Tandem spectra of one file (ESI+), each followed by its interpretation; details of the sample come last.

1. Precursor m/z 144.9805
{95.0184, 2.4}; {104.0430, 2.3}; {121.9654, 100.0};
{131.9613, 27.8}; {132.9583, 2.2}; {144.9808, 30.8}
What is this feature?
Reads as inorganic or metal-containing ion. RT 609 s.

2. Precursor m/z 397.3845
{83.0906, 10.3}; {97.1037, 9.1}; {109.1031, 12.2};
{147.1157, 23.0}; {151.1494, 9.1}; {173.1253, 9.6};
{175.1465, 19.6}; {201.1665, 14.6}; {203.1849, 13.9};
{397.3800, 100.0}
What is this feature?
No formula scored well. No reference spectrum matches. RT 612 s.

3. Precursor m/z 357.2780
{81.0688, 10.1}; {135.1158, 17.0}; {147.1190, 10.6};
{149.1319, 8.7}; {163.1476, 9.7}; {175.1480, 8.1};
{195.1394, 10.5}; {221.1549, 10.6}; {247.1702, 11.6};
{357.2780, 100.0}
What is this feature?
Best ion formula, uncertain: C24H37O2+. RT 612 s.

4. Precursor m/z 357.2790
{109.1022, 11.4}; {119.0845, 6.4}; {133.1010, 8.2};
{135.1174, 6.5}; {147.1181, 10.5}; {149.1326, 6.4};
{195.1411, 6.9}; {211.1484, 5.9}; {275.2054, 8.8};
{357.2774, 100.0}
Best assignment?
Best ion formula, uncertain: C24H37O2+. RT 614 s.

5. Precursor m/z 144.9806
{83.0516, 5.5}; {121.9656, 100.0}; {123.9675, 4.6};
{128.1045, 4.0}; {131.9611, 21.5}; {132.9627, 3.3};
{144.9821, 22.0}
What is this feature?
Reads as inorganic or metal-containing ion. RT 619 s.

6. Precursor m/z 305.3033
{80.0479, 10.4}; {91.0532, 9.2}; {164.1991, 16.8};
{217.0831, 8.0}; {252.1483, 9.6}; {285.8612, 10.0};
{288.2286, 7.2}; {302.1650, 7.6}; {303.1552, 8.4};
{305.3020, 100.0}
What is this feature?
Best ion formula, uncertain: C21H38N+. The selected precursor is its M+1 isotope peak. RT 621 s.

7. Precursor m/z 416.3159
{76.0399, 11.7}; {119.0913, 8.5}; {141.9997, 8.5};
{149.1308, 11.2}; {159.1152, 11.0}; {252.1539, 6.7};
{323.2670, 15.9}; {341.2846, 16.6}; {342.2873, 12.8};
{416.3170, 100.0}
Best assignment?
The ion is C26H42NO3+. RT 622 s.

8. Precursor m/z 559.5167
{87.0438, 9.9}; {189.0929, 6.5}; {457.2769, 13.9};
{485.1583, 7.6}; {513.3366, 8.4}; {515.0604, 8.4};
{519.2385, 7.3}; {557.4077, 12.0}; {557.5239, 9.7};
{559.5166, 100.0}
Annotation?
Best ion formula, uncertain: C34H68N2NaO2+. Another ion of the same compound would help confirm this. RT 624 s.

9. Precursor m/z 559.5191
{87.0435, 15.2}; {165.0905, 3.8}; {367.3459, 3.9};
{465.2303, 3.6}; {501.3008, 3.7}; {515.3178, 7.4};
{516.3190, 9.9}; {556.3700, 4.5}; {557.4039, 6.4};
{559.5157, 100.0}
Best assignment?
Best ion formula, uncertain: C34H68N2NaO2+. Another ion of the same compound would help confirm this. RT 625 s.

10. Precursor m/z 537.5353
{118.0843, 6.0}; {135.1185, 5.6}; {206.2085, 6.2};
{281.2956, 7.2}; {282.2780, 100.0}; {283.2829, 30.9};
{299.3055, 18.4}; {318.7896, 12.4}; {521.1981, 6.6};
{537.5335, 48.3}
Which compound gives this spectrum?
[M+H]+ of C34H68N2O2; a weak lead is N-[2-(hexadecanoylamino)ethyl]hexadecanamide, CCCCCCCCCCCCCCCC(=O)NCCNC(=O)CCCCCCCCCCCCCCC or something close to it. Likely class: Fatty Acyls. A better scan would help confirm this. RT 625 s.
Chance of each structure for C34H68N2O2 [M+H]+: N-[2-(hexadecanoylamino)ethyl]hexadecanamide, CCCCCCCCCCCCCCCC(=O)NCCNC(=O)CCCCCCCCCCCCCCC, p=0.63 | something else, p=0.37
Peaks: 537.5335 = C34H69N2O2+ precursor | 299.3055 = C18H39N2O+ | 282.2780 = C18H36NO+ | 281.2956 = C18H37N2+

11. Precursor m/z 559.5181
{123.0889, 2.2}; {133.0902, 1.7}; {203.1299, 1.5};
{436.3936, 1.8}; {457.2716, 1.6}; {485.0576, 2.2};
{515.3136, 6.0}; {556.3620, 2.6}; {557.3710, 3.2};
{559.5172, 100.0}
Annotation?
Best ion formula, uncertain: C34H68N2NaO2+. Another ion of the same compound would help confirm this. RT 626 s.

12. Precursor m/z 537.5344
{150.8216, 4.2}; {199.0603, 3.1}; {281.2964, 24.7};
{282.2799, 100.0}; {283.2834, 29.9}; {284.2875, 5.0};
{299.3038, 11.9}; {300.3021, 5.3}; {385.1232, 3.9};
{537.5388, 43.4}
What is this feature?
[M+H]+ of C34H68N2O2; a weak lead is N-[2-(hexadecanoylamino)ethyl]hexadecanamide, CCCCCCCCCCCCCCCC(=O)NCCNC(=O)CCCCCCCCCCCCCCC or something close to it. Likely class: Fatty Acyls. A better scan would help confirm this. RT 626 s.
Chance of each structure for C34H68N2O2 [M+H]+: N-[2-(hexadecanoylamino)ethyl]hexadecanamide, CCCCCCCCCCCCCCCC(=O)NCCNC(=O)CCCCCCCCCCCCCCC, p=0.63 | something else, p=0.37
Peaks: 537.5388 = C34H69N2O2+ precursor | 282.2799 = C18H36NO+

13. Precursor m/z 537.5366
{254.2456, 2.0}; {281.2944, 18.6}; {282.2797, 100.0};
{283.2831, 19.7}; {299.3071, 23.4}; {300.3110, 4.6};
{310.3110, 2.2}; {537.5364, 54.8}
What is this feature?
[M+H]+ of C34H68N2O2; a weak lead is N-[2-(hexadecanoylamino)ethyl]hexadecanamide, CCCCCCCCCCCCCCCC(=O)NCCNC(=O)CCCCCCCCCCCCCCC or something close to it. Likely class: Fatty Acyls. RT 627 s.
Chance of each structure for C34H68N2O2 [M+H]+: N-[2-(hexadecanoylamino)ethyl]hexadecanamide, CCCCCCCCCCCCCCCC(=O)NCCNC(=O)CCCCCCCCCCCCCCC, p=0.68 | something else, p=0.32
Peaks: 537.5364 = C34H69N2O2+ precursor | 282.2797 = C18H36NO+ | 281.2944 = C18H37N2+

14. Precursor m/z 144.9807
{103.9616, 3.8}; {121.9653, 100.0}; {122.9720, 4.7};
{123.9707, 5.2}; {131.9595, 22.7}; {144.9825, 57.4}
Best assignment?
Reads as inorganic or metal-containing ion. RT 627 s.

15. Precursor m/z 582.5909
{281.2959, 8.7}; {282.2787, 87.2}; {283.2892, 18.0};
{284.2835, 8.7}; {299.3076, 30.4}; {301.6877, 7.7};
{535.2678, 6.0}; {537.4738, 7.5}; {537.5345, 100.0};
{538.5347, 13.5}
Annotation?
[M+NH4]+ of C36H72N2O2; a weak lead is N-[2-(hexadecanoylamino)ethyl]octadecanamide, CCCCCCCCCCCCCCCCCC(=O)NCCNC(=O)CCCCCCCCCCCCCCC or something close to it. A better scan would help confirm this. RT 629 s.
Chance of each structure for C36H72N2O2 [M+NH4]+: N-[2-(hexadecanoylamino)ethyl]octadecanamide, CCCCCCCCCCCCCCCCCC(=O)NCCNC(=O)CCCCCCCCCCCCCCC, p=0.59 | something else, p=0.41
Peaks: 537.5345 = C34H69N2O2+ (C2H7N lost) | 282.2787 = C18H36NO+ | 281.2959 = C18H37N2+

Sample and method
Source: Homo sapiens
Acquired on: maXis impact HD
Preparation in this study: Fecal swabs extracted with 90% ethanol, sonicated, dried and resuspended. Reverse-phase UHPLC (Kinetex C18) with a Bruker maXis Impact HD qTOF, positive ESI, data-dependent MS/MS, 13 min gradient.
Material: stool (fecal swab)
Extract: 90% ethanol-water
Method: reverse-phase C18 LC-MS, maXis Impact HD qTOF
Title: American Gut Phase 1 - Metabolomics
Accession: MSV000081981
